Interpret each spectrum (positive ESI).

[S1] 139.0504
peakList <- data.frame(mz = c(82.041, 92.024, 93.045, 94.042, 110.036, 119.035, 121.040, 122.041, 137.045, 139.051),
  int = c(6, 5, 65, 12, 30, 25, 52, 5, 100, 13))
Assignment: [M+H]+ of C6H6N2O2, probably Urocanic acid, O=C(O)C=Cc1cnc[nH]1. Retention time: 18 s.

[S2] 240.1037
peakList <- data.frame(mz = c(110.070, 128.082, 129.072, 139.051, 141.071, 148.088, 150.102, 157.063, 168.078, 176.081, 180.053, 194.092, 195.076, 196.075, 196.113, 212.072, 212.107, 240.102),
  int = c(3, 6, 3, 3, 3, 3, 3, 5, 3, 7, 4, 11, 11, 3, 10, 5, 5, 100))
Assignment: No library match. No confident formula. Neutral losses: C2H4 to 212.072, CO2 to 196.113. Low-mass fragments fit 141.071 C11H9+. Retention time: 32 s.

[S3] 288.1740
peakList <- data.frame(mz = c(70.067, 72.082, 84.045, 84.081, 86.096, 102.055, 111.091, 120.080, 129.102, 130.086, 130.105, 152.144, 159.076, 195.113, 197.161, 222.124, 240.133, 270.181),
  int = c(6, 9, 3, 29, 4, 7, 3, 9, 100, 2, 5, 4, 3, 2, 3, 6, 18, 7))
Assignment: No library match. Ranked ion formulas (unconfirmed): C13H26N3O2S+ 0.14. Low-mass fragments fit 102.055 C4H8NO2+, 84.081 C5H10N+. Commonly read as 84.081 (lysine or pipecolate immonium), though other structures fit. Retention time: 33 s.

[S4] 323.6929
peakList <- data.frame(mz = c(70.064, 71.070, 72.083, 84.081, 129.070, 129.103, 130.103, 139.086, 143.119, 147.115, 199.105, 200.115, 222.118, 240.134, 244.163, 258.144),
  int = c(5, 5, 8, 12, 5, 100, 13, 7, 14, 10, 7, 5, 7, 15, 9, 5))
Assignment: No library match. No confident formula. Low-mass fragments fit 84.081 C5H10N+. Retention time: 50 s.

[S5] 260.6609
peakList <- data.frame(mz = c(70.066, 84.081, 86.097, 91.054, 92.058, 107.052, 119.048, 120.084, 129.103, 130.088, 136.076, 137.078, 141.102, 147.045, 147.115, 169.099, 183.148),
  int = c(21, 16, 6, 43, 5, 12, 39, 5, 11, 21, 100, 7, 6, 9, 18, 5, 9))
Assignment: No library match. No confident formula. Retention time: 90 s.

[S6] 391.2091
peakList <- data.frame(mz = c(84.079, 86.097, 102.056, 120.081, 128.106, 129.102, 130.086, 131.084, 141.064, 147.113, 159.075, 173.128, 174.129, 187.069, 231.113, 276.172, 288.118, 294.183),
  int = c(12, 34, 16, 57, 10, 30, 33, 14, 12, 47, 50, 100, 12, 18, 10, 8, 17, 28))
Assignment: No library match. No confident formula. Low-mass fragments fit 174.129 C12H16N+, 147.113 C6H15N2O2+, 130.086 C6H12NO2+, 129.102 C6H13N2O+, 120.081 C8H10N+, 86.097 C5H12N+. Commonly read as 120.081 (phenylalanine immonium), 86.097 (leucine or isoleucine immonium), though other structures fit. Retention time: 198 s.

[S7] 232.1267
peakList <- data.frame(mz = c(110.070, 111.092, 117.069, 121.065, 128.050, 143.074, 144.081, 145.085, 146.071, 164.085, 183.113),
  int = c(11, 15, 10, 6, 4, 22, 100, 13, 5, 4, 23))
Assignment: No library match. No confident formula. Retention time: 198 s.

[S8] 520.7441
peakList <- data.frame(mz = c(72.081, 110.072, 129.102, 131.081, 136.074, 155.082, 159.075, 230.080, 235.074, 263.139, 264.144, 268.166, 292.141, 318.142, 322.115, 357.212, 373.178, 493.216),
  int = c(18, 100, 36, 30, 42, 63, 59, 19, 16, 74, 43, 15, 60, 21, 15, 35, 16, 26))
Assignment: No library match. No confident formula. Low-mass fragments fit 131.081 C5H11N2O2+, 110.072 C5H8N3+, 72.081 C4H10N+. Commonly read as 110.072 (histidine immonium), though other structures fit. Retention time: 203 s.

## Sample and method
Source given for the study: food metagenome
Acquired on: maXis
Strain: conventional ground beef
Extract: ethanol-water (19:1)
Material: ground meat
Method: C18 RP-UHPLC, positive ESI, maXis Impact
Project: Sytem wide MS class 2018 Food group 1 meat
Keywords: meat, food, GFOP
